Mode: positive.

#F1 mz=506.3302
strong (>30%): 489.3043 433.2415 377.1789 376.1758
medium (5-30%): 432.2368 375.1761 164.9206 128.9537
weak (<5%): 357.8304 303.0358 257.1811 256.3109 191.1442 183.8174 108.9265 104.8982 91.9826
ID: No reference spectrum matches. Formula candidates: C32H45ClN3+ 0.13. Precursor loses NH3 to 489.3043. RT = 743 s

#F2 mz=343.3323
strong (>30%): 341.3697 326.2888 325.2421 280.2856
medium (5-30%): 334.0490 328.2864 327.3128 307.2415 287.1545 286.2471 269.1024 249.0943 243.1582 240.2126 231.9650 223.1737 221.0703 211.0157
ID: Tentative composition C20H43N2O2+. This scan alone may not settle the call. RT = 746 s

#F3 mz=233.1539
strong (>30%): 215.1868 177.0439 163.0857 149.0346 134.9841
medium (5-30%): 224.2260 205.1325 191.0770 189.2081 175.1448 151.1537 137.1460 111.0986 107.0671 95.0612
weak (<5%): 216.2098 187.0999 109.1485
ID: Composition C15H21O2+; not identified further. This scan alone may not settle the call. Some main peaks are unassigned, so the spectrum may be mixed. RT = 748 s

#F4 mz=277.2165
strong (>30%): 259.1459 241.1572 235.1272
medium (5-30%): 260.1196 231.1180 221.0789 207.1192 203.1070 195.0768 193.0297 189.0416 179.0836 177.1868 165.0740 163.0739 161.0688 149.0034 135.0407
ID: Composition C18H29O2+; not identified further. This scan alone may not settle the call. Some main peaks are unassigned, so the spectrum may be mixed. RT = 749 s

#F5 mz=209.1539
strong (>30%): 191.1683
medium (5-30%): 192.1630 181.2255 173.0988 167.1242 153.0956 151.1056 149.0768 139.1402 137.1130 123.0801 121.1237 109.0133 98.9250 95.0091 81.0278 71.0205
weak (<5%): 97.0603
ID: Tentative composition C13H21O2+. This scan alone may not settle the call. Some main peaks are unassigned, so the spectrum may be mixed. RT = 752 s

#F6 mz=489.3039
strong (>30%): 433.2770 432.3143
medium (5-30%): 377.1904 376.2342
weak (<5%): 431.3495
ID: Tentative composition C29H44O4P+. The selected precursor is its M+2 isotope peak. RT = 757 s

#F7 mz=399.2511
strong (>30%): 399.2465 [C18H40O7P+ precursor] 199.0733 [C6H16O5P+] 143.0106 [C2H8O5P+] 98.9839 [H4O4P+]
medium (5-30%): 124.9994 [C2H6O4P+] 101.0959 [C6H13O+ from *CCOCCCC]
weak (<5%): 346.0283 316.2598 275.7733 244.2725 162.0719 108.9041 100.0835
ID: Likely Tri(butoxyethyl)phosphate, CCCCOCCOP(=O)(OCCOCCCC)OCCOCCCC (C18H39O7P, [M+H]+). Likely class: Organic phosphoric acids and derivatives. RT = 759 s.
Candidates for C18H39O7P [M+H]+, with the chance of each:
Tri(butoxyethyl)phosphate, CCCCOCCOP(=O)(OCCOCCCC)OCCOCCCC, p=0.86
not listed, p=0.14

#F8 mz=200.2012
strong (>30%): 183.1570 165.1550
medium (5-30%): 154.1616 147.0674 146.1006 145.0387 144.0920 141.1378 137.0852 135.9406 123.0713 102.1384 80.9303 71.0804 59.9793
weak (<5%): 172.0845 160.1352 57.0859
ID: Tentative composition C12H26NO+. Some main peaks are unassigned, so the spectrum may be mixed. RT = 762 s

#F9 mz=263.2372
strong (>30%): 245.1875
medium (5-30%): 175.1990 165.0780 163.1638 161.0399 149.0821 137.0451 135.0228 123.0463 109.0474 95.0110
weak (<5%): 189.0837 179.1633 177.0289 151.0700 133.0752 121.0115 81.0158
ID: Composition C18H31O+; not identified further. This scan alone may not settle the call. Some main peaks are unassigned, so the spectrum may be mixed. RT = 764 s

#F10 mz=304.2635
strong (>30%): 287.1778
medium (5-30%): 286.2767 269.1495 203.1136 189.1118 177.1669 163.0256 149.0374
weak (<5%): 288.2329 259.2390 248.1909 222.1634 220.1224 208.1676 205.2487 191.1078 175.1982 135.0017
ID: Tentative composition C20H34NO+. Some main peaks are unassigned, so the spectrum may be mixed. RT = 769 s

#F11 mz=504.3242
strong (>30%): 431.2354 [C25H36O4P+ (loss of C4H11N)] 375.1728 [C21H28O4P+]
medium (5-30%): 487.2981 [C29H44O4P+ (loss of NH3)] 319.1099 [C17H20O4P+]
ID: Tentative composition C29H47NO4P+. RT = 771 s.
Candidates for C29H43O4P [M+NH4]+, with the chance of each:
CC(C)(C)c1cc2c(c(C(C)(C)C)c1)OP(=O)(O)Oc1c(cc(C(C)(C)C)cc1C(C)(C)C)C2, p=0.47
not listed, p=0.53

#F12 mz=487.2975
strong (>30%): 375.1725 [C21H28O4P+]
medium (5-30%): 431.2349 [C25H36O4P+ (loss of C4H8)] 319.1096 [C17H20O4P+]
ID: [M+H]+ of C29H43O4P; best candidate, uncertain: CC(C)(C)c1cc2c(c(C(C)(C)C)c1)OP(=O)(O)Oc1c(cc(C(C)(C)C)cc1C(C)(C)C)C2. Likely class: Organic phosphoric acids and derivatives. RT = 772 s.
Candidates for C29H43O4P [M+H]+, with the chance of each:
CC(C)(C)c1cc2c(c(C(C)(C)C)c1)OP(=O)(O)Oc1c(cc(C(C)(C)C)cc1C(C)(C)C)C2, p=0.54
CC(C)(C)c1ccc2c(C(C)(C)C)c1Cc1c(C(C)(C)C)ccc(c1C(C)(C)C)OP(=O)(O)O2, p=0.04
COP1(=O)Oc2c(cc(C(C)(C)C)cc2C(C)(C)C)-c2cc(C(C)(C)C)cc(C(C)(C)C)c2O1, p=0.04
CC(C)(C)c1cc2c(c(C(C)(C)C)c1)Cc1c(cc(C(C)(C)C)cc1C(C)(C)C)OP(=O)(O)O2, p=0.04
not listed, p=0.34

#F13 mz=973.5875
strong (>30%): 487.2180 431.1800 [C34H23+] 375.1193
medium (5-30%): 319.1283
weak (<5%): 375.7521 263.0419
ID: Ion C58H87O8P2+, likely [2M+H]+ of C29H43O4P; structure open. Another ion of the same compound would help confirm this. RT = 776 s

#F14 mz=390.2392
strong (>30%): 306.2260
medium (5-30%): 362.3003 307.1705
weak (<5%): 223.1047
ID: Tentative composition C21H32N3O4+. This scan alone may not settle the call. Some main peaks are unassigned, so the spectrum may be mixed. RT = 778 s

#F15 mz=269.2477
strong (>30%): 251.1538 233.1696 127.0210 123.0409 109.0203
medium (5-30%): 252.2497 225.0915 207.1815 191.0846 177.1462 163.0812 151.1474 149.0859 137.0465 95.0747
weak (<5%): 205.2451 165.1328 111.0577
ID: Composition C17H33O2+; not identified further. This scan alone may not settle the call. Some main peaks are unassigned, so the spectrum may be mixed. RT = 788 s

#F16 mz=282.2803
strong (>30%): 282.2804 [C18H36NO+ precursor] 247.2442
medium (5-30%): 265.2550 163.1482 156.1385 [C9H18NO+] 149.1326 [C11H17+] 142.1229 [C8H16NO+] 135.1171 [C10H15+] 128.1072 [C7H14NO+] 123.1168 [C9H15+] 121.1012 [C9H13+] 114.0914 [C6H12NO+] 111.1169 [C8H15+] 111.0805 [C7H11O+] 109.1012 [C8H13+] 100.0757 [C5H10NO+] 97.1011 [C7H13+] 95.0854 [C7H11+]
ID: Composition C18H36NO+; not identified further. Likely class: Fatty Acyls. RT = 788 s

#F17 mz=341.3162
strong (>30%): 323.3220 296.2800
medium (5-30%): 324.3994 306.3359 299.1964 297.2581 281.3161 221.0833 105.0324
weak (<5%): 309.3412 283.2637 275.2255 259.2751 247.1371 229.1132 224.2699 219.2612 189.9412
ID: Tentative composition C20H41N2O2+. This scan alone may not settle the call. RT = 795 s

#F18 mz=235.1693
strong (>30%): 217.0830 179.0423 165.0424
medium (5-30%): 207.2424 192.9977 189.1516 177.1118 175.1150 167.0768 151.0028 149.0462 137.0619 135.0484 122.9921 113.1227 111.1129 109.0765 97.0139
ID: Composition C15H23O2+; not identified further. This scan alone may not settle the call. Some main peaks are unassigned, so the spectrum may be mixed. RT = 796 s

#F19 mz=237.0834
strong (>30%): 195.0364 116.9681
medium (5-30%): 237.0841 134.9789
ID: Reads as calcium adduct ion (CaC8H21O3S+). RT = 797 s

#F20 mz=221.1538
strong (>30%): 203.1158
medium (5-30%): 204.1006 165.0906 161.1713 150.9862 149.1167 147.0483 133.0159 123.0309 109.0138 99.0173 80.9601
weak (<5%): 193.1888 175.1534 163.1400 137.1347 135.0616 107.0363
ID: Tentative composition C14H21O2+. Some main peaks are unassigned, so the spectrum may be mixed. RT = 801 s

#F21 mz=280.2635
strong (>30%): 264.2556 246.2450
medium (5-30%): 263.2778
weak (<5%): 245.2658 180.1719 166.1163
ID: Tentative composition C18H34NO+. This scan alone may not settle the call. Some main peaks are unassigned, so the spectrum may be mixed. RT = 801 s

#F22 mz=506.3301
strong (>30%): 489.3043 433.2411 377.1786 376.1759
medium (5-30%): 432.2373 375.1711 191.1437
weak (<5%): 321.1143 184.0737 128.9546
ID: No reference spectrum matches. Formula candidates: C23H49NNaO9+ 0.51; C29H48NO4S+ 0.48. The first would be C23H49NO9 as [M+Na]+. Assuming C23H49NNaO9+: fragments: 489.3043 C23H46NaO9+, 433.2411 C19H38NaO9+, 377.1786 C15H30NaO9+, 191.1437 C13H19O+. Precursor loses NH3 to 489.3043. RT = 801 s

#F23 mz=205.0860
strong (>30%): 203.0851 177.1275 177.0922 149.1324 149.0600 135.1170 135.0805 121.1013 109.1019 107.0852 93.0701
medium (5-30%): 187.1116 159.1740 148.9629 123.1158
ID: Tentative composition C12H13O3+. RT = 808 s

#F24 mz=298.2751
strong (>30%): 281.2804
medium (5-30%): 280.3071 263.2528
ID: Tentative composition C18H36NO2+. This scan alone may not settle the call. Some main peaks are unassigned, so the spectrum may be mixed. RT = 810 s

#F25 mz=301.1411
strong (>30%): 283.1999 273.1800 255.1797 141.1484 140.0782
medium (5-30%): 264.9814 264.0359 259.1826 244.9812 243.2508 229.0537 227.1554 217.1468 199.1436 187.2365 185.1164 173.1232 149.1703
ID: Tentative composition C16H22NaO4+. RT = 811 s

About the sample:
Organism or sample type: Homo sapiens
Mass spectrometer: LTQ Orbitrap Velos
This injection: time: 3 hours; method: lipidomics, positive mode; material: Calu-3 2B4 cells; treatment: icMERS-CoV infection
Data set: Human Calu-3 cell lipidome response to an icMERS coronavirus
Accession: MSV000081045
